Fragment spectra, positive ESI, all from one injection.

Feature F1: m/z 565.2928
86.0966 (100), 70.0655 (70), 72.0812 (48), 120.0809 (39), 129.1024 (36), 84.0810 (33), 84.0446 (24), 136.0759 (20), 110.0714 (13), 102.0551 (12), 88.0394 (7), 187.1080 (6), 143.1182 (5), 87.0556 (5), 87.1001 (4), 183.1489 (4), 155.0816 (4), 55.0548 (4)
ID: Small ions: 143.1182 C7H15N2O+, 136.0759 C8H10NO+, 129.1024 C6H13N2O+, 120.0809 C8H10N+, 110.0714 C5H8N3+, 102.0551 C4H8NO2+, 88.0394 C3H6NO2+, 87.0556 C3H7N2O+, 86.0966 C5H12N+, 84.0810 C5H10N+, 84.0446 C4H6NO+, 72.0812 C4H10N+, 70.0655 C4H8N+. Often a marker: 136.0759 (tyrosine immonium), 120.0809 (phenylalanine immonium), 86.0966 (leucine or isoleucine immonium); isomers are possible. Elutes at 214 s.

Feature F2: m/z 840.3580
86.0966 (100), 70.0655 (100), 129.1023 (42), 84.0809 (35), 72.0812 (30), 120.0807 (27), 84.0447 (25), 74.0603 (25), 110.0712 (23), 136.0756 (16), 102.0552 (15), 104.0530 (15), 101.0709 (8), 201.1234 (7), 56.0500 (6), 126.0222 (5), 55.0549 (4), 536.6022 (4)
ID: Small ions: 136.0756 C8H10NO+, 129.1023 C6H13N2O+, 120.0807 C8H10N+, 110.0712 C5H8N3+, 102.0552 C4H8NO2+, 101.0709 C4H9N2O+, 86.0966 C5H12N+, 84.0809 C5H10N+, 84.0447 C4H6NO+, 74.0603 C3H8NO+, 72.0812 C4H10N+, 70.0655 C4H8N+, 56.0500 C3H6N+. Often a marker: 136.0756 (tyrosine immonium), 120.0807 (phenylalanine immonium), 110.0712 (histidine immonium); isomers are possible. Elutes at 221 s.

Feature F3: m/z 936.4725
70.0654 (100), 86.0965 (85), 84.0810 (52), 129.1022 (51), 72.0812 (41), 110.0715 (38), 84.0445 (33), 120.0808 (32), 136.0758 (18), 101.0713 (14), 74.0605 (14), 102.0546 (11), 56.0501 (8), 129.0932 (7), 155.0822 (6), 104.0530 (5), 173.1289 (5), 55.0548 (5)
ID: Small ions: 173.1289 C8H17N2O2+, 136.0758 C8H10NO+, 129.1022 C6H13N2O+, 120.0808 C8H10N+, 110.0715 C5H8N3+, 102.0546 C4H8NO2+, 101.0713 C4H9N2O+, 86.0965 C5H12N+, 84.0810 C5H10N+, 84.0445 C4H6NO+, 74.0605 C3H8NO+, 72.0812 C4H10N+, 70.0654 C4H8N+, 56.0501 C3H6N+. Often a marker: 136.0758 (tyrosine immonium), 120.0808 (phenylalanine immonium), 110.0715 (histidine immonium); isomers are possible. Elutes at 235 s.

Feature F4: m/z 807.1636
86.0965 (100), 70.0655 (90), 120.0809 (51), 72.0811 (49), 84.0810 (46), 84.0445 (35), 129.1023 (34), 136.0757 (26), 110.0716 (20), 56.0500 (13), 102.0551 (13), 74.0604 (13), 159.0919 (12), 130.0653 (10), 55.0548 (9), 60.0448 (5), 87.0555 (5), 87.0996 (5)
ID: Small ions: 159.0919 C10H11N2+, 136.0757 C8H10NO+, 130.0653 C9H8N+, 129.1023 C6H13N2O+, 120.0809 C8H10N+, 110.0716 C5H8N3+, 102.0551 C4H8NO2+, 87.0555 C3H7N2O+, 86.0965 C5H12N+, 84.0810 C5H10N+, 84.0445 C4H6NO+, 74.0604 C3H8NO+, 72.0811 C4H10N+, 70.0655 C4H8N+, 60.0448 C2H6NO+, 56.0500 C3H6N+, 55.0548 C4H7+. Often a marker: 136.0757 (tyrosine immonium), 120.0809 (phenylalanine immonium), 110.0716 (histidine immonium); isomers are possible. Elutes at 247 s.

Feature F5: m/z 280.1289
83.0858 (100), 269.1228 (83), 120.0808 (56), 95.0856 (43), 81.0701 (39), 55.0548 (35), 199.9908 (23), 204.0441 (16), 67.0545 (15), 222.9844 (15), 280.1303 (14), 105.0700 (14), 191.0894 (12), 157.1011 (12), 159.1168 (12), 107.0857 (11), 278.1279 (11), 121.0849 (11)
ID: Small ions: 159.1168 C12H15+, 157.1011 C12H13+, 120.0808 C8H10N+, 107.0857 C8H11+, 105.0700 C8H9+, 95.0856 C7H11+, 83.0858 C6H11+, 81.0701 C6H9+, 67.0545 C5H7+, 55.0548 C4H7+. Often a marker: 120.0808 (phenylalanine immonium); isomers are possible. Elutes at 251 s.

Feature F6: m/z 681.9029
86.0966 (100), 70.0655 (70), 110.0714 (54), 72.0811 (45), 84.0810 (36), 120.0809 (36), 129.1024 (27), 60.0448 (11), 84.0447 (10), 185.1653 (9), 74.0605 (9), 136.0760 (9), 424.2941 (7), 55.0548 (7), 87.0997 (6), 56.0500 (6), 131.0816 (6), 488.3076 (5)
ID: Small ions: 136.0760 C8H10NO+, 131.0816 C5H11N2O2+, 129.1024 C6H13N2O+, 120.0809 C8H10N+, 110.0714 C5H8N3+, 86.0966 C5H12N+, 84.0810 C5H10N+, 84.0447 C4H6NO+, 74.0605 C3H8NO+, 72.0811 C4H10N+, 70.0655 C4H8N+, 60.0448 C2H6NO+, 56.0500 C3H6N+, 55.0548 C4H7+. Often a marker: 120.0809 (phenylalanine immonium), 110.0714 (histidine immonium), 86.0966 (leucine or isoleucine immonium); isomers are possible. Elutes at 264 s.

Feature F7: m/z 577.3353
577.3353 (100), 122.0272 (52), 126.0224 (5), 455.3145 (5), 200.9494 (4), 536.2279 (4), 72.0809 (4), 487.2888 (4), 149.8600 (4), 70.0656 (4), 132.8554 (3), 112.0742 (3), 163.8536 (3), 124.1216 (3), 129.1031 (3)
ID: Small ions: 129.1031 C6H13N2O+, 72.0809 C4H10N+, 70.0656 C4H8N+. Elutes at 268 s.

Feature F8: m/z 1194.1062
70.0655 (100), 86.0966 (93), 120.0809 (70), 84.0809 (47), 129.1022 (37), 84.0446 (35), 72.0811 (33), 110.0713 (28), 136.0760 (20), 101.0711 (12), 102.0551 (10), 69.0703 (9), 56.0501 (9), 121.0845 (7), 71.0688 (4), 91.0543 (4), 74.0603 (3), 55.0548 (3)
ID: Small ions: 136.0760 C8H10NO+, 129.1022 C6H13N2O+, 120.0809 C8H10N+, 110.0713 C5H8N3+, 102.0551 C4H8NO2+, 101.0711 C4H9N2O+, 86.0966 C5H12N+, 84.0809 C5H10N+, 84.0446 C4H6NO+, 72.0811 C4H10N+, 70.0655 C4H8N+, 69.0703 C5H9+, 56.0501 C3H6N+. Often a marker: 136.0760 (tyrosine immonium), 120.0809 (phenylalanine immonium), 110.0713 (histidine immonium); isomers are possible. Elutes at 272 s.

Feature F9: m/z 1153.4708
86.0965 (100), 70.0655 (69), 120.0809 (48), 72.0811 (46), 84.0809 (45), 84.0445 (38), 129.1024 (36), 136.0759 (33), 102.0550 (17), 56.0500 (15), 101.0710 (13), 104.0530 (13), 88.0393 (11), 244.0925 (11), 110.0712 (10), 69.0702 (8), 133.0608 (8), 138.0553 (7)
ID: Small ions: 138.0553 C7H8NO2+, 136.0759 C8H10NO+, 129.1024 C6H13N2O+, 120.0809 C8H10N+, 110.0712 C5H8N3+, 102.0550 C4H8NO2+, 101.0710 C4H9N2O+, 88.0393 C3H6NO2+, 86.0965 C5H12N+, 84.0809 C5H10N+, 84.0445 C4H6NO+, 72.0811 C4H10N+, 70.0655 C4H8N+, 69.0702 C5H9+, 56.0500 C3H6N+. Often a marker: 136.0759 (tyrosine immonium), 120.0809 (phenylalanine immonium), 86.0965 (leucine or isoleucine immonium); isomers are possible. Elutes at 285 s.

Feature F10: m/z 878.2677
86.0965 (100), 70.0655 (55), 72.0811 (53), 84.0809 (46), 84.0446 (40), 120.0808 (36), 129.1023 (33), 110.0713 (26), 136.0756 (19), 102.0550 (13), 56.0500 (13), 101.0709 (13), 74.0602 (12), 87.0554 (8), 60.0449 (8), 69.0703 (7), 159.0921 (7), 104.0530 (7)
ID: Small ions: 159.0921 C10H11N2+, 129.1023 C6H13N2O+, 120.0808 C8H10N+, 110.0713 C5H8N3+, 102.0550 C4H8NO2+, 101.0709 C4H9N2O+, 87.0554 C3H7N2O+, 86.0965 C5H12N+, 84.0809 C5H10N+, 84.0446 C4H6NO+, 74.0602 C3H8NO+, 72.0811 C4H10N+, 70.0655 C4H8N+, 69.0703 C5H9+, 60.0449 C2H6NO+, 56.0500 C3H6N+. Often a marker: 120.0808 (phenylalanine immonium), 110.0713 (histidine immonium), 86.0965 (leucine or isoleucine immonium); isomers are possible. Elutes at 288 s.

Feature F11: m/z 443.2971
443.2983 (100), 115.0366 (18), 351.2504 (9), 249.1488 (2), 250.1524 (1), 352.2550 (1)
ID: Unknown. Elutes at 289 s.

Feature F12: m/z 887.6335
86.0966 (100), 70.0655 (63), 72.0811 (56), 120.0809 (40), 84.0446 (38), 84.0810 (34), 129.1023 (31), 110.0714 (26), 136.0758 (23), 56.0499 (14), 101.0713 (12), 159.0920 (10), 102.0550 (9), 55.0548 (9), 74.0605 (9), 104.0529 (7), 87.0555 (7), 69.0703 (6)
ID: Small ions: 159.0920 C10H11N2+, 136.0758 C8H10NO+, 129.1023 C6H13N2O+, 120.0809 C8H10N+, 110.0714 C5H8N3+, 102.0550 C4H8NO2+, 101.0713 C4H9N2O+, 87.0555 C3H7N2O+, 86.0966 C5H12N+, 84.0810 C5H10N+, 84.0446 C4H6NO+, 74.0605 C3H8NO+, 72.0811 C4H10N+, 70.0655 C4H8N+, 69.0703 C5H9+, 56.0499 C3H6N+, 55.0548 C4H7+. Often a marker: 136.0758 (tyrosine immonium), 120.0809 (phenylalanine immonium), 110.0714 (histidine immonium); isomers are possible. Elutes at 292 s.

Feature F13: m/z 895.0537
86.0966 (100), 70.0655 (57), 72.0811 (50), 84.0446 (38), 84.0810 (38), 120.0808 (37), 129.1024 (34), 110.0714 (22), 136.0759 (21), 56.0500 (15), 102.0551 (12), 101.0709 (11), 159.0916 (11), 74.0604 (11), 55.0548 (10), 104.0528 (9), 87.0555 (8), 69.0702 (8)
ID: Small ions: 159.0916 C10H11N2+, 136.0759 C8H10NO+, 129.1024 C6H13N2O+, 120.0808 C8H10N+, 110.0714 C5H8N3+, 102.0551 C4H8NO2+, 101.0709 C4H9N2O+, 87.0555 C3H7N2O+, 86.0966 C5H12N+, 84.0810 C5H10N+, 84.0446 C4H6NO+, 74.0604 C3H8NO+, 72.0811 C4H10N+, 70.0655 C4H8N+, 69.0702 C5H9+, 56.0500 C3H6N+, 55.0548 C4H7+. Often a marker: 136.0759 (tyrosine immonium), 120.0808 (phenylalanine immonium), 110.0714 (histidine immonium); isomers are possible. Elutes at 294 s.

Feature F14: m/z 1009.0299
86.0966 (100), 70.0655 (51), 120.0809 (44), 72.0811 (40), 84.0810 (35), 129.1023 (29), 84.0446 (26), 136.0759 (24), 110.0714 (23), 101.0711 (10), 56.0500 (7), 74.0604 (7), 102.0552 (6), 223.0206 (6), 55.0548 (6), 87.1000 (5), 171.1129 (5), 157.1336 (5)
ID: Small ions: 171.1129 C8H15N2O2+, 157.1336 C8H17N2O+, 136.0759 C8H10NO+, 129.1023 C6H13N2O+, 120.0809 C8H10N+, 110.0714 C5H8N3+, 102.0552 C4H8NO2+, 101.0711 C4H9N2O+, 86.0966 C5H12N+, 84.0810 C5H10N+, 84.0446 C4H6NO+, 74.0604 C3H8NO+, 72.0811 C4H10N+, 70.0655 C4H8N+, 56.0500 C3H6N+, 55.0548 C4H7+. Often a marker: 136.0759 (tyrosine immonium), 120.0809 (phenylalanine immonium), 110.0714 (histidine immonium); isomers are possible. Elutes at 296 s.

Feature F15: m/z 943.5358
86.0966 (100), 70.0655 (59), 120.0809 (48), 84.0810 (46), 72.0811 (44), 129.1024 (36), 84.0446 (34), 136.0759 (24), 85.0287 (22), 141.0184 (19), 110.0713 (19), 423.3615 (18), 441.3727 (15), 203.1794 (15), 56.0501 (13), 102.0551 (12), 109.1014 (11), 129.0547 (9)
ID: Small ions: 136.0759 C8H10NO+, 129.1024 C6H13N2O+, 129.0547 C6H9O3+, 120.0809 C8H10N+, 110.0713 C5H8N3+, 109.1014 C8H13+, 102.0551 C4H8NO2+, 86.0966 C5H12N+, 85.0287 C4H5O2+, 84.0810 C5H10N+, 84.0446 C4H6NO+, 72.0811 C4H10N+, 70.0655 C4H8N+, 56.0501 C3H6N+. Often a marker: 136.0759 (tyrosine immonium), 120.0809 (phenylalanine immonium), 110.0713 (histidine immonium); isomers are possible. Elutes at 301 s.

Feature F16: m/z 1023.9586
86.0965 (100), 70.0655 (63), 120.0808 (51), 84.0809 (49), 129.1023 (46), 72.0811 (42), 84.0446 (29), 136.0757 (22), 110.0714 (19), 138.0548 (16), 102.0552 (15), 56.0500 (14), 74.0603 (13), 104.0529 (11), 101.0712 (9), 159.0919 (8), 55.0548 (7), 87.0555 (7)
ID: Small ions: 159.0919 C10H11N2+, 136.0757 C8H10NO+, 129.1023 C6H13N2O+, 120.0808 C8H10N+, 110.0714 C5H8N3+, 102.0552 C4H8NO2+, 101.0712 C4H9N2O+, 87.0555 C3H7N2O+, 86.0965 C5H12N+, 84.0809 C5H10N+, 84.0446 C4H6NO+, 74.0603 C3H8NO+, 72.0811 C4H10N+, 70.0655 C4H8N+, 56.0500 C3H6N+, 55.0548 C4H7+. Often a marker: 136.0757 (tyrosine immonium), 120.0808 (phenylalanine immonium), 110.0714 (histidine immonium); isomers are possible. Elutes at 306 s.

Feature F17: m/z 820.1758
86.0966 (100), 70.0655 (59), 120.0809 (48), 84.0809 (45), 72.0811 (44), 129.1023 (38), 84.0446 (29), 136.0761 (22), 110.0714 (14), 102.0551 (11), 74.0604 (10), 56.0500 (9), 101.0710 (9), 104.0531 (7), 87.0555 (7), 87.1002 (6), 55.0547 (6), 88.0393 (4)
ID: Small ions: 136.0761 C8H10NO+, 129.1023 C6H13N2O+, 120.0809 C8H10N+, 110.0714 C5H8N3+, 102.0551 C4H8NO2+, 101.0710 C4H9N2O+, 87.0555 C3H7N2O+, 86.0966 C5H12N+, 84.0809 C5H10N+, 84.0446 C4H6NO+, 74.0604 C3H8NO+, 72.0811 C4H10N+, 70.0655 C4H8N+, 56.0500 C3H6N+, 55.0547 C4H7+. Often a marker: 136.0761 (tyrosine immonium), 120.0809 (phenylalanine immonium), 86.0966 (leucine or isoleucine immonium); isomers are possible. Elutes at 308 s.

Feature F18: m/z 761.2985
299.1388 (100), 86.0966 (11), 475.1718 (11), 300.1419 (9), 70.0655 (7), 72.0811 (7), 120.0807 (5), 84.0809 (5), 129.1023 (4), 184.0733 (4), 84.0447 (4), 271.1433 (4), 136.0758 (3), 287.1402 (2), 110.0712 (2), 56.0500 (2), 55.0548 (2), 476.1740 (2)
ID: Ion formula probably C39H45N4O12+. Elutes at 314 s.
Structure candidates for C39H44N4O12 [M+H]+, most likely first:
Bilirubin glucuronide, C=CC1=C(C)C(=Cc2[nH]c(Cc3[nH]c(C=C4NC(=O)C(C)=C4C=C)c(C)c3CCC(=O)O)c(CCC(=O)OC3OC(C(=O)O)C(O)C(O)C3O)c2C)NC1=O, p=0.30
mono(glucosyluronic acid)bilirubin, C=CC1=C(C)C(=Cc2[nH]c(Cc3[nH]c(C=C4NC(=O)C(C)=C4C=C)c(C)c3CCC(=O)OC3OC(C(=O)O)C(O)C(O)C3O)c(CCC(=O)O)c2C)NC1=O, p=0.15
other, p=0.55
Assigned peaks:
m/z 70.0655 C4H8N+
m/z 72.0811 C4H10N+
m/z 84.0809 C5H10N+
m/z 86.0966 C5H12N+
m/z 120.0807 C8H10N+
m/z 129.1023 C6H13N2O+
m/z 299.1388 C17H19N2O3+
m/z 475.1718 C23H27N2O9+

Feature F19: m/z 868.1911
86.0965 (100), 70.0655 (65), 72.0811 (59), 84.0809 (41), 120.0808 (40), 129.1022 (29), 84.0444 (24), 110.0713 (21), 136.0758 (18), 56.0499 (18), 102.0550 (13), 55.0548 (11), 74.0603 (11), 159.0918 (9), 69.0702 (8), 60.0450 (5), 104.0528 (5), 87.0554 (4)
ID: Small ions: 159.0918 C10H11N2+, 136.0758 C8H10NO+, 129.1022 C6H13N2O+, 120.0808 C8H10N+, 110.0713 C5H8N3+, 102.0550 C4H8NO2+, 86.0965 C5H12N+, 84.0809 C5H10N+, 84.0444 C4H6NO+, 74.0603 C3H8NO+, 72.0811 C4H10N+, 70.0655 C4H8N+, 69.0702 C5H9+, 60.0450 C2H6NO+, 56.0499 C3H6N+, 55.0548 C4H7+. Often a marker: 136.0758 (tyrosine immonium), 120.0808 (phenylalanine immonium), 110.0713 (histidine immonium); isomers are possible. Elutes at 318 s.

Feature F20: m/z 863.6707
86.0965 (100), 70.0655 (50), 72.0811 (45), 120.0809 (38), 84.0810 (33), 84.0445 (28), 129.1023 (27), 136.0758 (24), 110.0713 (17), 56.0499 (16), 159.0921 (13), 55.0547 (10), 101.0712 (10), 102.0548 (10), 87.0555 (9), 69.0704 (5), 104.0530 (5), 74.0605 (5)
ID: Small ions: 159.0921 C10H11N2+, 136.0758 C8H10NO+, 129.1023 C6H13N2O+, 120.0809 C8H10N+, 110.0713 C5H8N3+, 102.0548 C4H8NO2+, 101.0712 C4H9N2O+, 87.0555 C3H7N2O+, 86.0965 C5H12N+, 84.0810 C5H10N+, 84.0445 C4H6NO+, 74.0605 C3H8NO+, 72.0811 C4H10N+, 70.0655 C4H8N+, 69.0704 C5H9+, 56.0499 C3H6N+, 55.0547 C4H7+. Often a marker: 136.0758 (tyrosine immonium), 120.0809 (phenylalanine immonium), 110.0713 (histidine immonium); isomers are possible. Elutes at 323 s.

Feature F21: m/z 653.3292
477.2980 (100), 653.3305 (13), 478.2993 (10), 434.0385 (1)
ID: Ion formula probably C35H50NaO10+. Elutes at 323 s.
Assigned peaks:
m/z 477.2980 C29H42NaO4+
m/z 653.3305 C35H50NaO10+ (precursor)

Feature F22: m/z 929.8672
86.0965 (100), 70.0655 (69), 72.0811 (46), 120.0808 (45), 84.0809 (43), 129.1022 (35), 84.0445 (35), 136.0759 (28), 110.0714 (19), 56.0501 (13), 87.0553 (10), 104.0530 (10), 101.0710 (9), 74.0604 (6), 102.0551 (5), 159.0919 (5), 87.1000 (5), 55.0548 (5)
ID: Small ions: 159.0919 C10H11N2+, 136.0759 C8H10NO+, 129.1022 C6H13N2O+, 120.0808 C8H10N+, 110.0714 C5H8N3+, 102.0551 C4H8NO2+, 101.0710 C4H9N2O+, 87.0553 C3H7N2O+, 86.0965 C5H12N+, 84.0809 C5H10N+, 84.0445 C4H6NO+, 74.0604 C3H8NO+, 72.0811 C4H10N+, 70.0655 C4H8N+, 56.0501 C3H6N+. Often a marker: 136.0759 (tyrosine immonium), 120.0808 (phenylalanine immonium), 110.0714 (histidine immonium); isomers are possible. Elutes at 325 s.

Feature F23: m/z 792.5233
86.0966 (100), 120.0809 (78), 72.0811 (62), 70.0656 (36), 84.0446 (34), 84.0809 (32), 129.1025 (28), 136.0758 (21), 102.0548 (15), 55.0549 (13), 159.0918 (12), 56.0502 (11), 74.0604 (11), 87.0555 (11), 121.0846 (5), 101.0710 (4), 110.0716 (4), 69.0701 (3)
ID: Small ions: 159.0918 C10H11N2+, 136.0758 C8H10NO+, 129.1025 C6H13N2O+, 120.0809 C8H10N+, 102.0548 C4H8NO2+, 87.0555 C3H7N2O+, 86.0966 C5H12N+, 84.0809 C5H10N+, 84.0446 C4H6NO+, 74.0604 C3H8NO+, 72.0811 C4H10N+, 70.0656 C4H8N+, 56.0502 C3H6N+, 55.0549 C4H7+. Often a marker: 136.0758 (tyrosine immonium), 120.0809 (phenylalanine immonium), 86.0966 (leucine or isoleucine immonium); isomers are possible. Elutes at 327 s.

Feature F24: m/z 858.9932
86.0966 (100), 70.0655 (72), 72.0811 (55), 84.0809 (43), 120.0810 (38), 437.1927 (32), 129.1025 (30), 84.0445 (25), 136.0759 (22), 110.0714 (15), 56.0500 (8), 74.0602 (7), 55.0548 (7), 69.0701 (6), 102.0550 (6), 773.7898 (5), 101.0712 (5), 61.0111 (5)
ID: Small ions: 136.0759 C8H10NO+, 129.1025 C6H13N2O+, 120.0810 C8H10N+, 110.0714 C5H8N3+, 102.0550 C4H8NO2+, 86.0966 C5H12N+, 84.0809 C5H10N+, 84.0445 C4H6NO+, 74.0602 C3H8NO+, 72.0811 C4H10N+, 70.0655 C4H8N+, 69.0701 C5H9+, 56.0500 C3H6N+, 55.0548 C4H7+. Often a marker: 136.0759 (tyrosine immonium), 120.0810 (phenylalanine immonium), 86.0966 (leucine or isoleucine immonium); isomers are possible. Elutes at 331 s.

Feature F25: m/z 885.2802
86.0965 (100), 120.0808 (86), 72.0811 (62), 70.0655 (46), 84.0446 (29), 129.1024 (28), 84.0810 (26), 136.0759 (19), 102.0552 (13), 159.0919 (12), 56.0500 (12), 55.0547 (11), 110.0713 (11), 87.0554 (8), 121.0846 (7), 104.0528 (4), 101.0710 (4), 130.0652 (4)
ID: Small ions: 159.0919 C10H11N2+, 136.0759 C8H10NO+, 129.1024 C6H13N2O+, 120.0808 C8H10N+, 110.0713 C5H8N3+, 102.0552 C4H8NO2+, 87.0554 C3H7N2O+, 86.0965 C5H12N+, 84.0810 C5H10N+, 84.0446 C4H6NO+, 72.0811 C4H10N+, 70.0655 C4H8N+, 56.0500 C3H6N+, 55.0547 C4H7+. Often a marker: 136.0759 (tyrosine immonium), 120.0808 (phenylalanine immonium), 86.0965 (leucine or isoleucine immonium); isomers are possible. Elutes at 347 s.
